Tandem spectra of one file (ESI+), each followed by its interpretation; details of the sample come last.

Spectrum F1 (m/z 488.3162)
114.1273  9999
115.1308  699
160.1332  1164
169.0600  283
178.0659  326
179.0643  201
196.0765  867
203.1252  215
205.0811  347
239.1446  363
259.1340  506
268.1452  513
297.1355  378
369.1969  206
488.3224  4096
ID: Small ions: 160.1332 C8H18NO2+, 114.1273 C7H16N+. Eluted at 8.0 min.

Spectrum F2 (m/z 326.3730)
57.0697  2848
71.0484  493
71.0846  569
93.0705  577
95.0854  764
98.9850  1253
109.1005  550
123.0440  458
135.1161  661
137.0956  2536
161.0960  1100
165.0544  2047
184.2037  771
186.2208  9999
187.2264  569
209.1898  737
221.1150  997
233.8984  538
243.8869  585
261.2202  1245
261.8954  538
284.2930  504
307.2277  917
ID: Small ions: 109.1005 C8H13+, 95.0854 C7H11+, 93.0705 C7H9+, 71.0846 C5H11+, 57.0697 C4H9+. Eluted at 8.9 min.

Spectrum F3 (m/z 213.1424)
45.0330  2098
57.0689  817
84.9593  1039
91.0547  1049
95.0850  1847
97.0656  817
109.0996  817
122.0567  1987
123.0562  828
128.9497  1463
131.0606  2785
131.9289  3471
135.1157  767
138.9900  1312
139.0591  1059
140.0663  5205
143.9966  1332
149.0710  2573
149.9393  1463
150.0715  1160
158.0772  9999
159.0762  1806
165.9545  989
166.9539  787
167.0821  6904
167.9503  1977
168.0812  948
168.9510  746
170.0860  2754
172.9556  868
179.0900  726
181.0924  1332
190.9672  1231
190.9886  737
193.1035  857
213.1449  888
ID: Small ions: 95.0850 C7H11+, 57.0689 C4H9+. Eluted at 7.0 min.

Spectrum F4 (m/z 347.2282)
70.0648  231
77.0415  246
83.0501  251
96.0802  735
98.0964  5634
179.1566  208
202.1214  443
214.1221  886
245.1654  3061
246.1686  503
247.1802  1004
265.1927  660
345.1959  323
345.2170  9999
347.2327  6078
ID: Small ions: 98.0964 C6H12N+, 96.0802 C6H10N+. Formula candidates: C20H31N2O3+ (score 0.14, explains 68%). Eluted at 5.8 min.

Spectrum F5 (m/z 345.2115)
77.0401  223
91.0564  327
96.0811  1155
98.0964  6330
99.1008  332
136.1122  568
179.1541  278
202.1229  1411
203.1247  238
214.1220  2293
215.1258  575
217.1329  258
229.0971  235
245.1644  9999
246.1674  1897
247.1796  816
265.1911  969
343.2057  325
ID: Small ions: 136.1122 C9H14N+, 98.0964 C6H12N+, 96.0811 C6H10N+. Eluted at 5.8 min.

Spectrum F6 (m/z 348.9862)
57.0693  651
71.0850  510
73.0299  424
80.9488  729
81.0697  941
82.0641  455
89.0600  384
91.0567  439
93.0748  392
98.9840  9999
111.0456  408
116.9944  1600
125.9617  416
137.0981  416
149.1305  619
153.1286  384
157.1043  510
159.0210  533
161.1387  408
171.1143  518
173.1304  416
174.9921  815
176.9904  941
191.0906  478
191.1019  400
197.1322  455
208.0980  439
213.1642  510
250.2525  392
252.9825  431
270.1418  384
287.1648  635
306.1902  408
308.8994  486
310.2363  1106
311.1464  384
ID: Small ions: 81.0697 C6H9+, 71.0850 C5H11+, 57.0693 C4H9+. Eluted at 8.4 min.

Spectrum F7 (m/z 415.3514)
55.0538  281
57.0693  238
69.0694  840 = C5H9+
71.0853  360
81.0698  616 = C6H9+
83.0853  740 = C6H11+
85.1011  271
95.0853  431 = C7H11+
97.1013  533 = C7H13+
111.1163  277
123.0805  216
137.0593  290
151.0754  9999 = C9H11O2+
152.0789  1138
165.0911  235
177.0909  1008 = C11H13O2+
191.1071  2751 = C12H15O2+
192.1109  331
205.1219  1094 = C13H17O2+
273.2575  345
397.3088  210
ID: Tentative composition C28H47O2+. Class: Prenol lipids. Estimated probability 0.87. Eluted at 10.8 min.
Structure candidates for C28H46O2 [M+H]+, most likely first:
CC(C)=CCCC(C)CCCC(C)CCCC1(C)CCc2cc(O)c(C)c(C)c2O1 (28%)
CC(C)=CCCC(C)CCCC(C)CCCC1(C)CCc2c(C)c(O)cc(C)c2O1 (13%)
not listed (59%)

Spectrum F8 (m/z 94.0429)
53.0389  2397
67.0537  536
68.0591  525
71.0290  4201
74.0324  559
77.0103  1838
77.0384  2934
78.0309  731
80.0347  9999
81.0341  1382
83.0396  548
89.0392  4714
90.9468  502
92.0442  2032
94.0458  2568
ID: Small ions: 81.0341 C5H5O+, 77.0384 C6H5+, 53.0389 C4H5+. Eluted at 5.0 min.

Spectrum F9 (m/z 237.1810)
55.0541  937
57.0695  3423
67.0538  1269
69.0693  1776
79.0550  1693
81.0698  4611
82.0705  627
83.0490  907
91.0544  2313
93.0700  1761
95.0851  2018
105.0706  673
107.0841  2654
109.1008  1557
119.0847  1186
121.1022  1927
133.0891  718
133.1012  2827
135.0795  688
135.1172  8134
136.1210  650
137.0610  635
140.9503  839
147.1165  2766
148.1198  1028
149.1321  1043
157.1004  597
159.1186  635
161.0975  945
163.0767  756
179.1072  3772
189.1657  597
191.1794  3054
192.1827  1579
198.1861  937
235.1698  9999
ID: Small ions: 69.0693 C5H9+, 57.0695 C4H9+, 55.0541 C4H7+. Eluted at 9.4 min.

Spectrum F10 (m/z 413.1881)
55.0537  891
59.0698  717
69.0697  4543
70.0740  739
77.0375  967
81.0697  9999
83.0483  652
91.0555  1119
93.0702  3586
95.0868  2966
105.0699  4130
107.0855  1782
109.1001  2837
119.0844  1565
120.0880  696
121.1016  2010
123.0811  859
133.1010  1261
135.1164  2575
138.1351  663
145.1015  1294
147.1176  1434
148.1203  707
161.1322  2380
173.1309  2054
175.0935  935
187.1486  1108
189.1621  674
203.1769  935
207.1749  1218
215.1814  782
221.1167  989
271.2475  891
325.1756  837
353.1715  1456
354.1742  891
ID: Losses from the precursor: C2H4O2 to 353.1715. Small ions: 161.1322 C12H17+, 147.1176 C11H15+, 145.1015 C11H13+, 135.1164 C10H15+, 133.1010 C10H13+, 123.0811 C8H11O+, 121.1016 C9H13+, 107.0855 C8H11+, 105.0699 C8H9+, 93.0702 C7H9+, 81.0697 C6H9+, 69.0697 C5H9+, 55.0537 C4H7+. Formula candidates: C19H29N2O8+ (score 0.29, explains 86%). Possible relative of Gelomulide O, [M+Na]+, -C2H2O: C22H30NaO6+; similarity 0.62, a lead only. Eluted at 9.1 min.

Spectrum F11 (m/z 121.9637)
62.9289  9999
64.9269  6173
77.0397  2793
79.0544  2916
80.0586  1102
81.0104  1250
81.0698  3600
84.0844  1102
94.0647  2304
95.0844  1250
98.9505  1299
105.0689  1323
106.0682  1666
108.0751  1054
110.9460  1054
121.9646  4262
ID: Unassigned. Eluted at 15.6 min.

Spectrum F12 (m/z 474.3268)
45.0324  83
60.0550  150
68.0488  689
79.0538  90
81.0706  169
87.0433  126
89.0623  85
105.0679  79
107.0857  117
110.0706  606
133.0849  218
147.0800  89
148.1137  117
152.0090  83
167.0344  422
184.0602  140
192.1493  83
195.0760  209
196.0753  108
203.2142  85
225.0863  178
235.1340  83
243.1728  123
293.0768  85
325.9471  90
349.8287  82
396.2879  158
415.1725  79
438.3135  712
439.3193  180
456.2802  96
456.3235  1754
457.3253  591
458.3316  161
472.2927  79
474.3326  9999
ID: Small ions: 110.0706 C5H8N3+, 107.0857 C8H11+, 87.0433 C4H7O2+, 81.0706 C6H9+, 79.0538 C6H7+, 68.0488 C4H6N+. Possible markers: 110.0706 (histidine immonium). Eluted at 6.6 min.

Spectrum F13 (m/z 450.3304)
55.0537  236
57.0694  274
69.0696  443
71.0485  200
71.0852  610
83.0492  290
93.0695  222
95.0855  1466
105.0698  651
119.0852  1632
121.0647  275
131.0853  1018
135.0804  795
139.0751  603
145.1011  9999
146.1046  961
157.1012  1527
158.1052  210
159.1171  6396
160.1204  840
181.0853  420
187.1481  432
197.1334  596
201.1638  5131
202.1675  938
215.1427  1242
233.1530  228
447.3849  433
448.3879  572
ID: Small ions: 159.1171 C12H15+, 157.1012 C12H13+, 145.1011 C11H13+, 131.0853 C10H11+, 119.0852 C9H11+, 105.0698 C8H9+, 95.0855 C7H11+, 71.0852 C5H11+. Formula candidates: C25H44N3O4+ (score 0.12, explains 94%). Eluted at 11.6 min.

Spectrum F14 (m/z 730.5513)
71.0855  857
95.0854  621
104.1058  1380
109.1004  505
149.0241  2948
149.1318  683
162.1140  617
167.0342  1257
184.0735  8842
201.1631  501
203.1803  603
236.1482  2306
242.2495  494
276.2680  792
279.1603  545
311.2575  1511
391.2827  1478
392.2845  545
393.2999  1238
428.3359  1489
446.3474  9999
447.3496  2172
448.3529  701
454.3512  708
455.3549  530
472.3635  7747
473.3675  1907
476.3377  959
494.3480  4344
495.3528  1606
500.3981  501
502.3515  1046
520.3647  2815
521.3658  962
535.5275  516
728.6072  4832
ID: Small ions: 149.1318 C11H17+, 109.1004 C8H13+, 95.0854 C7H11+, 71.0855 C5H11+. Eluted at 11.3 min.

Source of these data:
Organism or sample type: Taonia atomaria
Instrument: LCMS q-Tof
Preparation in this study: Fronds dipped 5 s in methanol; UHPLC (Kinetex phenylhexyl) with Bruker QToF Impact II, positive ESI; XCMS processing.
Material: algal surface extract
Extract: methanol, 5 s dip
Data set: Taonia atomaria surface metabolome 2017 monitoring
